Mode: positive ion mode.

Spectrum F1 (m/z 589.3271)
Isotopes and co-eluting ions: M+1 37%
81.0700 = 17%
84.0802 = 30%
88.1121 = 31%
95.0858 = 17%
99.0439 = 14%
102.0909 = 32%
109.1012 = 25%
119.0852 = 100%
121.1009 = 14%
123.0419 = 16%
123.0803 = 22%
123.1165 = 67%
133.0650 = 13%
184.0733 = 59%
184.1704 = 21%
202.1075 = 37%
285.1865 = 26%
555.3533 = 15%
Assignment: By mass alone: 123.1165 C9H15+, 123.0803 C8H11O+, 121.1009 C9H13+, 119.0852 C9H11+, 109.1012 C8H13+, 102.0909 C5H12NO+, 99.0439 C5H7O2+, 88.1121 C5H14N+, 84.0802 C5H10N+, 81.0700 C6H9+. Often a marker: 84.0802 (lysine or pipecolate immonium); isomers are possible. No confident formula. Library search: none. Elutes at 213 s. Energy setting: 30.

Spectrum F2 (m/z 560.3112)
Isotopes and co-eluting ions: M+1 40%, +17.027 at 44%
104.1067 = 100% = C5H14NO+
112.1118 = 51% = C7H14N+
140.9330 = 49%
184.1512 = 44%
374.1326 = 50%
Assignment: Likely the lipid LPC 18:1 (C26H52NO7P, [M+K]+). Another ion of the same compound would help confirm this. Confidence 0.84. Elutes at 200 s. Energy setting: 30.

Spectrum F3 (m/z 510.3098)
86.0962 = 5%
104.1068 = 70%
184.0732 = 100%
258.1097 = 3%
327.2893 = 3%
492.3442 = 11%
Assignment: Tentatively the lipid PE 19:1 (C24H46NO8P, [M+H]+). What was isolated is the M+2 isotope of that ion. Confidence 0.55. The spectrum may be mixed. Elutes at 212 s. Energy setting: 30.

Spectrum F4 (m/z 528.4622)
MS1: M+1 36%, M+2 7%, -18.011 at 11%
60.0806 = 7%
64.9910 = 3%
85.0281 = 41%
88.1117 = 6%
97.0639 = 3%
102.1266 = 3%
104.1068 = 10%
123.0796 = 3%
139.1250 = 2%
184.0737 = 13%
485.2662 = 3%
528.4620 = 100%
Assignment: By mass alone: 104.1068 C5H14NO+, 88.1117 C5H14N+, 85.0281 C4H5O2+, 60.0806 C3H10N+. Often a marker: 104.1068 (choline), 85.0281 (the acylcarnitine marker); isomers are possible. No confident formula. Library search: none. Elutes at 217 s. Energy setting: 30.

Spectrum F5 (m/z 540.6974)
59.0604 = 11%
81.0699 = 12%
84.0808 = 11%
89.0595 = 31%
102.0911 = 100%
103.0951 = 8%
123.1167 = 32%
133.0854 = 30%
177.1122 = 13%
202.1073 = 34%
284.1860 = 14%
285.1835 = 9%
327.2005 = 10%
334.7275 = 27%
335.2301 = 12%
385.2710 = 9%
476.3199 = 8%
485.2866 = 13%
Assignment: By mass alone: 133.0854 C6H13O3+, 123.1167 C9H15+, 102.0911 C5H12NO+, 89.0595 C4H9O2+, 84.0808 C5H10N+, 81.0699 C6H9+, 59.0604 C2H7N2+. Often a marker: 133.0854 (polyethylene glycol unit), 89.0595 (polyethylene glycol unit); isomers are possible. No confident formula. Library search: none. The spectrum may be mixed. Elutes at 215 s. Energy setting: 30.

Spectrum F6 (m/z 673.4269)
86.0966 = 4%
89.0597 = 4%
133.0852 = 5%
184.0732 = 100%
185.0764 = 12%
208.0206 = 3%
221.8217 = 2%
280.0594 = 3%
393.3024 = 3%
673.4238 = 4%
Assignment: Tentative composition C35H63NO9P+. Likely class: Glycerophospholipids. What was isolated is the M+1 isotope of that ion. Confidence 0.88. Elutes at 203 s. Energy setting: 30.

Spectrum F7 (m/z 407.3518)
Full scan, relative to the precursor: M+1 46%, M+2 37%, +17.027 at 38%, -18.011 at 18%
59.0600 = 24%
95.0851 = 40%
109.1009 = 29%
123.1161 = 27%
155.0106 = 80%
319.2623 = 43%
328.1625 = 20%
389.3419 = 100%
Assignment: Composition C26H47O3+; not identified further. Elutes at 218 s. Energy setting: 30.

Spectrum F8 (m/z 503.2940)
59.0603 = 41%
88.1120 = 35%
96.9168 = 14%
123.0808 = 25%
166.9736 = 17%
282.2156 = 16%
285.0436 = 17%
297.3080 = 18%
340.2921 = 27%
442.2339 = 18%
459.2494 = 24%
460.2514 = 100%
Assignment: Composition C23H46NNaO7P+; not identified further. What was isolated is the M+1 isotope of that ion. The spectrum may be mixed. Elutes at 207 s. Energy setting: 30.

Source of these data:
Source: Caenorhabditis elegans
Instrument: Thermo Orbitrap ID-X Tribrid
Sample metadata: medium: NGM plates with OP50, 51 mM NaCl; time: day 1 adult; material: whole worms (day 1 adults); method: positive mode lipidomics, C18; genotype: wild type; chromatography: Reversed phase; Thermo Accucore Vanquish C18+ UHPLC (100 x 2.1mm, 1.5um)
Title: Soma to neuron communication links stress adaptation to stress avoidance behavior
